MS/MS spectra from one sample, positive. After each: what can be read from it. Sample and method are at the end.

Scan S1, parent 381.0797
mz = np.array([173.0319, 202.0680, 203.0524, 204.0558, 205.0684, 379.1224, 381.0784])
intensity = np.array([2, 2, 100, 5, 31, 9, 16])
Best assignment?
Likely formula C15H18O10 ([M+Na]+, ion C15H18NaO10+). This scan alone may not settle the call. Observed at 0.3 min.
Peaks: 203.0524 C6H12NaO6+; 381.0784 precursor

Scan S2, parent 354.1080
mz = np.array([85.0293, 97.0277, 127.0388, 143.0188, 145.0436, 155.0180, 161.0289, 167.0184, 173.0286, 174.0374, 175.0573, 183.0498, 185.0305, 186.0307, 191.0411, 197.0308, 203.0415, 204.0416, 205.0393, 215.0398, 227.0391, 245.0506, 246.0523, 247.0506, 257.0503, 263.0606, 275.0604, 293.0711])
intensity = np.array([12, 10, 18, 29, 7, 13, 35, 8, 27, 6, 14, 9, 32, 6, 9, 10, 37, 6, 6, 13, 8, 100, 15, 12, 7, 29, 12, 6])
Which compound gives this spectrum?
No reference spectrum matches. Tentative formulas, best first: C16H18F2N3O2S+ (score 0.86, explains 76%). If right, neutral C16H17F2N3O2S, [M+H]+. Under C16H18F2N3O2S+: peaks explained: 203.0415 C11H5F2N2+, 191.0411 C10H5F2N2+, 174.0374 C10H8NS+, 145.0436 C5H9N2OS+, 127.0388 C4H9F2S+, 97.0277 C5H5O2+, 85.0293 C4H5O2+. Observed at 0.3 min.

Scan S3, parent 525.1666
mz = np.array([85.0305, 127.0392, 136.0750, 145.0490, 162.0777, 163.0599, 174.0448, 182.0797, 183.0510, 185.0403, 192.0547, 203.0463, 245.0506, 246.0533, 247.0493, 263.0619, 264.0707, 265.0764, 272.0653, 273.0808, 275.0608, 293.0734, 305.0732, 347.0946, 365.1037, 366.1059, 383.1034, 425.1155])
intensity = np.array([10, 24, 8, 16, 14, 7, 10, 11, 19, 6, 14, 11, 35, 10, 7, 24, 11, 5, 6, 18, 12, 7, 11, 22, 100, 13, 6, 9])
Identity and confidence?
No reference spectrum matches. Formula: undetermined. Low-mass fragments fit 162.0777 C7H8N5+, 127.0392 C6H7O3+. Observed at 0.3 min.

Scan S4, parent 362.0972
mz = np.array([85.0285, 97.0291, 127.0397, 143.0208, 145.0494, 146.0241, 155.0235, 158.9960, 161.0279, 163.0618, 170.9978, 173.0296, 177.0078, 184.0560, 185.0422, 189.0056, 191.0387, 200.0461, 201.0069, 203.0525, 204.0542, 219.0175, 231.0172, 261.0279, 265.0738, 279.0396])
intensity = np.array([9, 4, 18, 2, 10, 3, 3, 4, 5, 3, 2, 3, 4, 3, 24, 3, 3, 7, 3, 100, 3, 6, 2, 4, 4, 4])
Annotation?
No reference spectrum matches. Formula: undetermined. Low-mass fragments fit 127.0397 C6H7O3+, 85.0285 C4H5O2+. Observed at 0.3 min.

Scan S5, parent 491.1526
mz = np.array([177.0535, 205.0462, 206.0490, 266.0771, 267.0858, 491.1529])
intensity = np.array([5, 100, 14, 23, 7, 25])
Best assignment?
Ion formula probably C24H27O11+. This scan alone may not settle the call. Much of the strong signal is not assigned to this ion. Observed at 3.4 min.

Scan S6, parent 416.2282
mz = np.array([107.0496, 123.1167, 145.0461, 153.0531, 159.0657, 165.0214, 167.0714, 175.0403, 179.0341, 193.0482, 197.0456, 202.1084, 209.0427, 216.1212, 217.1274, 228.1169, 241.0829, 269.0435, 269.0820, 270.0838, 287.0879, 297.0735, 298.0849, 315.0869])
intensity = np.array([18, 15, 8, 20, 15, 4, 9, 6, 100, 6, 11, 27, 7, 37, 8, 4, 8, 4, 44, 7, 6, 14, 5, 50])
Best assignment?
Likely formula C20H33NO8 ([M+H]+, ion C20H34NO8+). This scan alone may not settle the call. Observed at 3.4 min.
Peaks: 107.0496 C7H7O+; 123.1167 C9H15+; 159.0657 C7H11O4+; 179.0341 C9H7O4+; 197.0456 C9H9O5+; 202.1084 C9H16NO4+

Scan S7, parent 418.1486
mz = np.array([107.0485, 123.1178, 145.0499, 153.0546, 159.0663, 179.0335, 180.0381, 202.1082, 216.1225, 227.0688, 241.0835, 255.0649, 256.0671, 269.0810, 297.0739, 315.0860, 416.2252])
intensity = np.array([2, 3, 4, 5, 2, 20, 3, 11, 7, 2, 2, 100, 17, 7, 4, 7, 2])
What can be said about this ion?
Tentatively CCN1C(=O)CCC1c1c(O)cc(O)c2c1OC(c1cc(O)c(O)c(O)c1)C(O)C2 (C21H23NO8, [M+H]+). This scan alone may not settle the call. Observed at 3.5 min.
Peaks: 153.0546 C8H9O3+; 179.0335 C9H7O4+; 202.1082 C9H16NO4+; 216.1225 C10H18NO4+; 255.0649 C15H11O4+; 269.0810 C16H13O4+; 315.0860 C17H15O6+
Ranked candidates for C21H23NO8 [M+H]+: CCN1C(=O)CCC1c1c(O)cc(O)c2c1OC(c1cc(O)c(O)c(O)c1)C(O)C2: 0.62; none of these: 0.38

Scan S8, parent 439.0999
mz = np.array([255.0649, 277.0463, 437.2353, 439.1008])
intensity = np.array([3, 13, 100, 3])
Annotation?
Ion formula C21H20NaO9+; adduct and structure open. Much of the strong signal is not assigned to this ion. Observed at 3.5 min.

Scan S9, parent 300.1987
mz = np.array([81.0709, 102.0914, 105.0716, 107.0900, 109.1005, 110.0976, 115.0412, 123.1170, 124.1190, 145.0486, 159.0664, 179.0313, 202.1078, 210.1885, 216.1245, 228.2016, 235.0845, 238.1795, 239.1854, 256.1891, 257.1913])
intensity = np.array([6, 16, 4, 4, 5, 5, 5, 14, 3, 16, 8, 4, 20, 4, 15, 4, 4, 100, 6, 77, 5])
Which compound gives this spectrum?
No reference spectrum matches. Formula: undetermined. Low-mass fragments fit 123.1170 C9H15+, 102.0914 C5H12NO+. Observed at 3.5 min.

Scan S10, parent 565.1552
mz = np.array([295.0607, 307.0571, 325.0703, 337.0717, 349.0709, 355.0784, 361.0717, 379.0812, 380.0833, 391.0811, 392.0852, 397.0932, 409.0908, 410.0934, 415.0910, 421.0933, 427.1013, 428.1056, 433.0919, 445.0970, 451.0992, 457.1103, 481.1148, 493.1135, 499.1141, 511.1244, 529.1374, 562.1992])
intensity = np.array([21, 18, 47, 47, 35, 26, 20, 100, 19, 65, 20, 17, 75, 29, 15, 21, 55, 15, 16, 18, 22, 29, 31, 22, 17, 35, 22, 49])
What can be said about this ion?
Ion formula C26H29O14+; adduct and structure open. This scan alone may not settle the call. Observed at 3.6 min.

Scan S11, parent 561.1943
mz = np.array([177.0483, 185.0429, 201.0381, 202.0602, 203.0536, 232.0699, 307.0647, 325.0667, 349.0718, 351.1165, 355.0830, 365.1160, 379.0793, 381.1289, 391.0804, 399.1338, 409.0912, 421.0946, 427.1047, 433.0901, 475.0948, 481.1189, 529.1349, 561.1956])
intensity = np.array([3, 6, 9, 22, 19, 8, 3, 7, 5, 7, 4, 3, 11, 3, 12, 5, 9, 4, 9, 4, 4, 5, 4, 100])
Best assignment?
Ion formula C26H34NaO12+; adduct and structure open. This scan alone may not settle the call. Observed at 3.6 min.

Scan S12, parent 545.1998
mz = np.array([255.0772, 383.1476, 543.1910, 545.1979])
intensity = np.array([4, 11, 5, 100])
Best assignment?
Ion formula probably C26H34NaO11+. Observed at 3.8 min.
Peaks: 383.1476 C20H24NaO6+

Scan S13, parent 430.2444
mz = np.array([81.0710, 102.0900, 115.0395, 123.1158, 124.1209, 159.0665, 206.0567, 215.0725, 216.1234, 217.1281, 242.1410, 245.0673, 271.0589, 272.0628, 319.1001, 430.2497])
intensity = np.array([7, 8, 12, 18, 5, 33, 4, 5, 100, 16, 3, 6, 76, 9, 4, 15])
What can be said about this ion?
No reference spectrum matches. Tentative formulas, best first: C22H32N5O4+ (score 0.15, explains 68%). Low-mass fragments fit 159.0665 C8H7N4+, 115.0395 C5H7O3+. Observed at 3.9 min.

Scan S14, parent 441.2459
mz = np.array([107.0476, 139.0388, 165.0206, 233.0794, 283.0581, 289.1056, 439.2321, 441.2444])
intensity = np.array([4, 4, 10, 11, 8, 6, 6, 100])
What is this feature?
Ion formula C21H38NaO8+; adduct and structure open. This scan alone may not settle the call. Observed at 4.2 min.

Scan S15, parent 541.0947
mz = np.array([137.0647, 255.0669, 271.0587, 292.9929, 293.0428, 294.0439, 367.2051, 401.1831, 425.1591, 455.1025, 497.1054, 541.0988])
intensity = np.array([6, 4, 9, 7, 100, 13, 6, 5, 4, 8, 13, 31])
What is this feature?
[M+Na]+ of C24H22O13; probably Malonylgenistin, O=C(O)CC(=O)OCC1OC(Oc2cc(O)c3c(=O)c(-c4ccc(O)cc4)coc3c2)C(O)C(O)C1O or a near isomer. Observed at 4.2 min.
Peaks: 271.0587 C13H12NaO5+; 293.0428 C15H10NaO5+; 497.1054 C23H22NaO11+ loss of CO2; 541.0988 precursor
Ranked candidates for C24H22O13 [M+Na]+: Malonylgenistin, O=C(O)CC(=O)OCC1OC(Oc2cc(O)c3c(=O)c(-c4ccc(O)cc4)coc3c2)C(O)C(O)C1O: 0.22; O=C(O)CC(=O)OCC1OC(Oc2cc(O)c3c(=O)cc(-c4ccc(O)cc4)oc3c2)C(O)C(O)C1O: 0.16; none of these: 0.62

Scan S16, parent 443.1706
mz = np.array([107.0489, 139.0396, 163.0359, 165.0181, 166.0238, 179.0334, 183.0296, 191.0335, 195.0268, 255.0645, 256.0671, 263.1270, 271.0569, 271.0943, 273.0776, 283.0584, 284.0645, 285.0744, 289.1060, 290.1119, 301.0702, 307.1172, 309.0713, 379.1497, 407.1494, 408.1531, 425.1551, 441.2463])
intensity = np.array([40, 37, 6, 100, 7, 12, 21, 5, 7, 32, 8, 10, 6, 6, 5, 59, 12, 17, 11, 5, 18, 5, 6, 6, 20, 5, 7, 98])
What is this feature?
Likely formula C24H26O8 ([M+H]+, ion C24H27O8+). Observed at 4.3 min.
Peaks: 107.0489 C7H7O+; 139.0396 C7H7O3+; 165.0181 C8H5O4+; 179.0334 C9H7O4+; 183.0296 C8H7O5+; 191.0335 C10H7O4+; 255.0645 C15H11O4+; 263.1270 C15H19O4+; 301.0702 C16H13O6+; 307.1172 C16H19O6+; 407.1494 C24H23O6+ loss of 2 H2O

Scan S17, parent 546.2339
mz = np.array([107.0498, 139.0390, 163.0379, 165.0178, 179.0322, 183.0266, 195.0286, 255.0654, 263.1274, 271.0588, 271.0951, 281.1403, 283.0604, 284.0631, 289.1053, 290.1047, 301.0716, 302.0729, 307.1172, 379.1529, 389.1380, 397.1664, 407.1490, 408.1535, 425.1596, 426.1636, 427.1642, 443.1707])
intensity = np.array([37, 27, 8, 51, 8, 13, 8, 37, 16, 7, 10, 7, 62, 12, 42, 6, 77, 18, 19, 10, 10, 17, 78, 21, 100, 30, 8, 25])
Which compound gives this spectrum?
Ion formula probably C28H36NO10+. Observed at 4.3 min.
Peaks: 107.0498 C7H7O+; 139.0390 C7H7O3+; 165.0178 C8H5O4+; 195.0286 C9H7O5+; 255.0654 C15H11O4+; 263.1274 C15H19O4+; 283.0604 C16H11O5+; 301.0716 C16H13O6+; 307.1172 C16H19O6+; 379.1529 C23H23O5+; 397.1664 C23H25O6+; 425.1596 C24H25O7+; 443.1707 C24H27O8+

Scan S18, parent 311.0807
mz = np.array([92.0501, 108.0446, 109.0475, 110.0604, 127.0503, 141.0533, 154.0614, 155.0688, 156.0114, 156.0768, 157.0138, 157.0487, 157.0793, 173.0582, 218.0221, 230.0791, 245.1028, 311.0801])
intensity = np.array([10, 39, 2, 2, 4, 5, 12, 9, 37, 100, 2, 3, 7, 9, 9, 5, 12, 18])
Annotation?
[M+H]+ of C12H14N4O4S, probably Sulfadimethoxine, COc1cc(NS(=O)(=O)c2ccc(N)cc2)nc(OC)n1. Likely class: Benzene and substituted derivatives. Observed at 4.4 min.
Peaks: 92.0501 C6H6N+; 108.0446 C6H6NO+; 154.0614 C6H8N3O2+; 156.0114 C6H6NO2S+; 156.0768 C6H10N3O2+; 245.1028 C12H13N4O2+ loss of H2O2S; 311.0801 precursor
Ranked candidates for C12H14N4O4S [M+H]+: Sulfadimethoxine, COc1cc(NS(=O)(=O)c2ccc(N)cc2)nc(OC)n1: 0.79; sulphamoprine, COc1cc(OC)nc(NS(=O)(=O)c2ccc(N)cc2)n1: 0.09; Sulfadoxine, COc1ncnc(NS(=O)(=O)c2ccc(N)cc2)c1OC: 0.05; none of these: 0.07

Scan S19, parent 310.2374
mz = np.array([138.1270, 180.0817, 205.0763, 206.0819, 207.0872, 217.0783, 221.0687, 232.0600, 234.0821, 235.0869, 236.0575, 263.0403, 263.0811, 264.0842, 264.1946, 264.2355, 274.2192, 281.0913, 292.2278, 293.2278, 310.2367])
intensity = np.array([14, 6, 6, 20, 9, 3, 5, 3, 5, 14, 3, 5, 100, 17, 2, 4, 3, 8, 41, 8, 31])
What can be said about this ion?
Ion formula C18H32NO3+; adduct and structure open. This scan alone may not settle the call. Much of the strong signal is not assigned to this ion. Observed at 4.6 min.

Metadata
Source given for the study: food metagenome
Instrument: maXis
Run details: method: C18 reverse phase UHPLC, ESI positive, Bruker maXis impact HD; material: Grain_mixtures_zoo_foods_other_plant; setting: solid material, frozen; extract: ethanol-water (19:1); food category: food_source_complex
Data set: GFOP - Food - Beverage - Data set 1
MassIVE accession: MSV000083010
